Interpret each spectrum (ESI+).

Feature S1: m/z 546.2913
70.067 : 7
116.071 : 16 [C5H10NO2+]
127.088 : 5
136.076 : 11 [C8H10NO+]
143.083 : 2
143.117 : 11 [C7H15N2O+]
155.083 : 6 [C7H11N2O2+]
171.114 : 6
183.147 : 3
188.105 : 2
198.087 : 7 [C8H12N3O3+]
203.103 : 2
213.127 : 2
215.138 : 3
216.097 : 5
217.120 : 2
229.125 : 2
229.155 : 15 [C11H21N2O3+]
230.159 : 2
233.129 : 100 [C13H17N2O2+]
234.133 : 17
235.143 : 2
244.129 : 4 [C10H18N3O4+]
245.113 : 9 [C10H17N2O5+]
246.119 : 2
261.124 : 55 [C14H17N2O3+]
262.127 : 9
263.126 : 2
268.166 : 6 [C13H22N3O3+]
279.135 : 16 [C14H19N2O4+]
280.140 : 6
297.155 : 2
341.183 : 4 [C15H25N4O5+]
376.150 : 4 [C18H22N3O6+]
376.188 : 28 [C19H26N3O5+]
377.189 : 6
Annotation?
Tentatively CC(N)C(=O)NC(C(=O)N1CCCC1C(=O)NC(Cc1ccc(O)cc1)C(=O)N1CCCC1C(=O)O)C(C)C or a related isomer (C27H39N5O7, [M+H]+). Class: Polypeptides. (p = 0.61). It comes off at 3.0 min.
Possible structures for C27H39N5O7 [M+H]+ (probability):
CC(N)C(=O)NC(C(=O)N1CCCC1C(=O)NC(Cc1ccc(O)cc1)C(=O)N1CCCC1C(=O)O)C(C)C: 0.61
none of these: 0.39

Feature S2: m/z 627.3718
70.066 : 7 [C4H8N+]
129.103 : 6 [C6H13N2O+]
147.077 : 15 [C5H11N2O3+]
169.134 : 22 [C9H17N2O+]
171.114 : 7 [C8H15N2O2+]
183.148 : 18
197.130 : 53 [C10H17N2O2+]
198.132 : 9
199.108 : 10 [C9H15N2O3+]
211.144 : 29 [C11H19N2O2+]
215.139 : 8 [C10H19N2O3+]
217.119 : 84
240.135 : 12 [C11H18N3O3+]
244.130 : 100 [C10H18N3O4+]
245.131 : 12
268.168 : 9
292.204 : 13 [C18H28O3+•]
294.182 : 15 [C15H24N3O3+]
300.156 : 7 [C13H22N3O5+]
310.213 : 21 [C16H28N3O3+]
312.193 : 60 [C15H26N3O4+]
313.193 : 12
318.166 : 50 [C13H24N3O6+]
319.172 : 11
367.235 : 9 [C18H31N4O4+]
369.190 : 9 [C19H29O7+]
383.265 : 12
387.205 : 11 [C22H29NO5+•]
391.198 : 11 [C19H27N4O5+]
393.251 : 12 [C20H33N4O4+]
411.261 : 80 [C20H35N4O5+]
412.264 : 21
528.304 : 19 [C24H42N5O8+]
609.361 : 7 [C29H49N6O8+]
624.031 : 16
627.371 : 80 [C29H51N6O9+ (precursor)]
What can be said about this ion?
Tentatively CCC(C)C(NC(=O)C1CCCN1C(=O)C(N)C(C)C)C(=O)NC(C(=O)N1CCCC1C(=O)NC(C(=O)O)C(C)O)C(C)O or a related isomer (C29H50N6O9, [M+H]+). Class: Polypeptides. (p = 0.52). It comes off at 2.8 min.
Possible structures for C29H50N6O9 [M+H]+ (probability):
CCC(C)C(NC(=O)C1CCCN1C(=O)C(N)C(C)C)C(=O)NC(C(=O)N1CCCC1C(=O)NC(C(=O)O)C(C)O)C(C)O: 0.38
CC(C)CC(NC(=O)C1CCCN1C(=O)C(N)C(C)C)C(=O)NC(C(=O)N1CCCC1C(=O)NC(C(=O)O)C(C)O)C(C)O (in silico): 0.04
none of these: 0.58

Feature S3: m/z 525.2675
70.065 : 7 [C4H8N+]
86.098 : 9
127.088 : 6
130.050 : 5 [C5H8NO3+]
147.077 : 29 [C5H11N2O3+]
148.080 : 3
155.082 : 11 [C7H11N2O2+]
169.135 : 3
173.094 : 5
183.149 : 6 [C10H19N2O+]
187.107 : 8 [C8H15N2O3+]
195.112 : 4
197.132 : 2
198.126 : 3
199.107 : 3
211.145 : 7 [C11H19N2O2+]
212.102 : 3
213.124 : 16 [C10H17N2O3+]
214.125 : 3
215.138 : 18
216.144 : 2
217.118 : 14 [C9H17N2O4+]
226.119 : 3
227.103 : 11 [C10H15N2O4+]
232.116 : 3
243.140 : 3
244.129 : 100 [C10H18N3O4+]
245.133 : 15
246.132 : 2
254.150 : 4
272.160 : 6 [C12H22N3O4+]
297.156 : 3
300.104 : 3
314.173 : 21
315.176 : 4
393.155 : 2
Which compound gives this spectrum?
Tentative composition C23H37N6O8+. (p = 0.53). It comes off at 2.8 min.

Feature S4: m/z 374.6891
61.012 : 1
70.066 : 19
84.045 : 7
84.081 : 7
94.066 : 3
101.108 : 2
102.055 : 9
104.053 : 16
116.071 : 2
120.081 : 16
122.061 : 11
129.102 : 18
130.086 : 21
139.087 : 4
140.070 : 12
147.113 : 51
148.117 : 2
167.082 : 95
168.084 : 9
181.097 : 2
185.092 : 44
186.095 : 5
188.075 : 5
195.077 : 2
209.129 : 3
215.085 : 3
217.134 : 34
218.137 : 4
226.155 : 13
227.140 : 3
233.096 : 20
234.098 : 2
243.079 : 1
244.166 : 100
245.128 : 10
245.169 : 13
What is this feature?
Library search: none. No formula scored well. Fragments with one fitting formula: 167.082 C8H11N2O2+, 147.113 C6H15N2O2+, 140.070 C7H10NO2+, 130.086 C6H12NO2+, 129.102 C6H13N2O+, 122.061 C7H8NO+, 120.081 C8H10N+, 102.055 C4H8NO2+, 84.081 C5H10N+, 84.045 C4H6NO+, 70.066 C4H8N+. It comes off at 3.0 min.

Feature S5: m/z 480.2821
70.066 : 6 [C4H8N+]
86.096 : 3
116.070 : 7 [C5H10NO2+]
117.076 : 1
127.086 : 16 [C6H11N2O+]
155.082 : 100 [C7H11N2O2+]
156.087 : 10
159.108 : 2
173.091 : 2
183.149 : 57 [C10H19N2O+]
184.151 : 6
187.107 : 2
211.143 : 10 [C11H19N2O2+]
212.144 : 3
213.122 : 9
215.139 : 2
224.140 : 4 [C11H18N3O2+]
229.156 : 5 [C11H21N2O3+]
240.171 : 21 [C12H22N3O2+]
241.175 : 4
244.162 : 2
250.154 : 2
251.147 : 3
252.134 : 27 [C12H18N3O3+]
253.139 : 3
268.166 : 14 [C13H22N3O3+]
312.194 : 2
326.207 : 2
337.224 : 57 [C17H29N4O3+]
338.227 : 12
339.224 : 1
363.175 : 2
365.217 : 32
366.220 : 5
383.228 : 4 [C18H31N4O5+]
480.284 : 6 [C23H38N5O6+ (precursor)]
What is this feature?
Tentatively CCC(C)C(NC(=O)C1CCCN1C(=O)CNC(=O)C1CCCN1)C(=O)N1CCCC1C(=O)O or a related isomer (C23H37N5O6, [M+H]+). (p = 0.56). It comes off at 3.0 min.
Possible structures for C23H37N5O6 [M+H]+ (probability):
CCC(C)C(NC(=O)C1CCCN1C(=O)CNC(=O)C1CCCN1)C(=O)N1CCCC1C(=O)O: 0.56
CC(C)CC(NC(=O)C1CCCN1C(=O)CNC(=O)C1CCCN1)C(=O)N1CCCC1C(=O)O (in silico): 0.03
none of these: 0.41

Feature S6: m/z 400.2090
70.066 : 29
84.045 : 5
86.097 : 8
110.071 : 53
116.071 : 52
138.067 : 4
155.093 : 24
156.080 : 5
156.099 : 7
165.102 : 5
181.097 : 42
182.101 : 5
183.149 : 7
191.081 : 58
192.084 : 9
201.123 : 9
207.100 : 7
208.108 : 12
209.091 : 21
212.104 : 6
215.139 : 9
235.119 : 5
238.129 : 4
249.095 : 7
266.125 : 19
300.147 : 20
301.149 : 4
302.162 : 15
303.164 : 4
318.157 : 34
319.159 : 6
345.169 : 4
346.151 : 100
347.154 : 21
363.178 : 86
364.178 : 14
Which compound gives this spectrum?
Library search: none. No formula scored well. Fragments with one fitting formula: 155.093 C6H11N4O+, 116.071 C5H10NO2+, 110.071 C5H8N3+, 86.097 C5H12N+. It comes off at 3.0 min.

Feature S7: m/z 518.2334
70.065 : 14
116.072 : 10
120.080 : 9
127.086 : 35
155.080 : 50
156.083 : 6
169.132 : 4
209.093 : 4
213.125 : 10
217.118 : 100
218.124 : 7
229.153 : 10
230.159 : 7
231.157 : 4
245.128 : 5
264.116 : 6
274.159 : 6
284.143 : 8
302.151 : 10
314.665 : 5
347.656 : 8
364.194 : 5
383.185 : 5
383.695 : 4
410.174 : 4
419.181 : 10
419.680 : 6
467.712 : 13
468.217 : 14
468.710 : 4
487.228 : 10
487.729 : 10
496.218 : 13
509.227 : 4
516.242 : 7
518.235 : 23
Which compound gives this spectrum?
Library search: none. No formula scored well. Fragments with one fitting formula: 127.086 C6H11N2O+, 70.065 C4H8N+. It comes off at 3.0 min.

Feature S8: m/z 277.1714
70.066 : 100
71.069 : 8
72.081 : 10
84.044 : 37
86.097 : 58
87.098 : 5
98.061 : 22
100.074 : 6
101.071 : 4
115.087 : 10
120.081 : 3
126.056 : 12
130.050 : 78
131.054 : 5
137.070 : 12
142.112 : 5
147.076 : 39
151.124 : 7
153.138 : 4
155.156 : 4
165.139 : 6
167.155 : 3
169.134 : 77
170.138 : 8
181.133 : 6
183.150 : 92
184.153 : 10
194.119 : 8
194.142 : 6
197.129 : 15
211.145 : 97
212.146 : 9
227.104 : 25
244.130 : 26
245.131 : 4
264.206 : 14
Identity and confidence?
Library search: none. No formula scored well. Fragments with one fitting formula: 169.134 C9H17N2O+, 98.061 C5H8NO+, 86.097 C5H12N+, 72.081 C4H10N+, 70.066 C4H8N+. It comes off at 2.9 min.

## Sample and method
Organism: Homo sapiens
MS platform: maXis
Study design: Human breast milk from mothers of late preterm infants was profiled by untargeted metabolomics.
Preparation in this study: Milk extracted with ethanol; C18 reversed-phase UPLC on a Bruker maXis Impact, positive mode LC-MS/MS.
Extract: ethanol
Clinical group: healthy
Material: breast milk
Method: C18 RP-UPLC, positive mode, Bruker maXis Impact
